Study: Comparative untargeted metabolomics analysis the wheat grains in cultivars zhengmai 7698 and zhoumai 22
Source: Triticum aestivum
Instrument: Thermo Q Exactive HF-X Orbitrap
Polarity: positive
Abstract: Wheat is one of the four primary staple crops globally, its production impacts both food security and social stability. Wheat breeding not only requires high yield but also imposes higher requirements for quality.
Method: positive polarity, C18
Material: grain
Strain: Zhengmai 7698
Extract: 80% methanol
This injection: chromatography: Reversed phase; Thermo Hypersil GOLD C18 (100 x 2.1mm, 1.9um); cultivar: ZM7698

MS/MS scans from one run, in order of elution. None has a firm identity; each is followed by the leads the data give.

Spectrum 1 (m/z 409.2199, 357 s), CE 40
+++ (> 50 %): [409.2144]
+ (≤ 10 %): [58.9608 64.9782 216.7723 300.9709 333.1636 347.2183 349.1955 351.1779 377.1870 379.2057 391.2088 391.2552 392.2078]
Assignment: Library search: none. No confident formula.

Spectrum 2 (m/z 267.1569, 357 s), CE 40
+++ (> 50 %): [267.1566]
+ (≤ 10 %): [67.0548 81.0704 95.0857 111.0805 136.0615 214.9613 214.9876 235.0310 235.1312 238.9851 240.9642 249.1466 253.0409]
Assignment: Ion formula probably C13H24NaO4+. This ion alone may not settle the call.

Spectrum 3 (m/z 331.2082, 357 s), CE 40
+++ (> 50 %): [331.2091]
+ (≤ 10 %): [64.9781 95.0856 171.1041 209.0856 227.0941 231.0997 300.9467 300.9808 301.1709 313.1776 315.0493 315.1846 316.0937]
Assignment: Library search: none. No confident formula. Low-mass fragments fit 95.0856 C7H11+. The spectrum may be mixed.

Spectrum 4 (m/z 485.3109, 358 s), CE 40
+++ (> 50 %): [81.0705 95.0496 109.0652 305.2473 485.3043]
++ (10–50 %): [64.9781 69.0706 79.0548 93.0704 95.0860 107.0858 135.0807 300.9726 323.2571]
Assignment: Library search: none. Formula candidates: C26H45O8+ (score 0.71, explains 85%). The first would be C26H44O8 as [M+H]+. Under C26H45O8+: peaks explained: 305.2473 C20H33O2+, 135.0807 C9H11O+, 109.0652 C7H9O+, 107.0858 C8H11+, 95.0860 C7H11+, 95.0496 C6H7O+, 93.0704 C7H9+, 81.0705 C6H9+, 79.0548 C6H7+, 69.0706 C5H9+. Precursor loses C6H12O6 to 305.2473.

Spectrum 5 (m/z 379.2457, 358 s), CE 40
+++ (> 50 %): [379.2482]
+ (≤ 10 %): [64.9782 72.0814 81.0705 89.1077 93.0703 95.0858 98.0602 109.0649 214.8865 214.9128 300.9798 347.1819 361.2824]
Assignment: Composition C20H36NaO5+; not identified further. This ion alone may not settle the call.

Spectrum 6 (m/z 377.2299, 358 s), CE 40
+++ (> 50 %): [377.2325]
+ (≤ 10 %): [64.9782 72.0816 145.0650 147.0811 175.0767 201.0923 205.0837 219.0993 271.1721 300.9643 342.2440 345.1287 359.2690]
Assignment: Ion C20H34NaO5+, likely [M+Na]+ of C20H34O5; structure open.
Peak formulas, by exact mass: 377.2325 = precursor | 219.0993 = C11H16NaO3+ | 205.0837 = C10H14NaO3+ | 201.0923 = C13H13O2+ | 175.0767 = C11H11O2+ | 147.0811 = C10H11O+ | 145.0650 = C10H9O+

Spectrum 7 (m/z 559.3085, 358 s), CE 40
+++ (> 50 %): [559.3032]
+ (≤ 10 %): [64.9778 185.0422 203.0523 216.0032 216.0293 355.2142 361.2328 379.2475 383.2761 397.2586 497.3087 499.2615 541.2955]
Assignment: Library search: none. No confident formula. Precursor loses C6H8O6 to 383.2761, C6H12O6 to 379.2475.

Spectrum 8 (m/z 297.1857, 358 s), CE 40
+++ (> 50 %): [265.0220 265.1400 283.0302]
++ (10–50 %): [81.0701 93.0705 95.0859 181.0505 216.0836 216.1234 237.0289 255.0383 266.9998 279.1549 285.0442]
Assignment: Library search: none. No confident formula. Low-mass fragments fit 95.0859 C7H11+, 93.0705 C7H9+, 81.0701 C6H9+. The spectrum may be mixed.
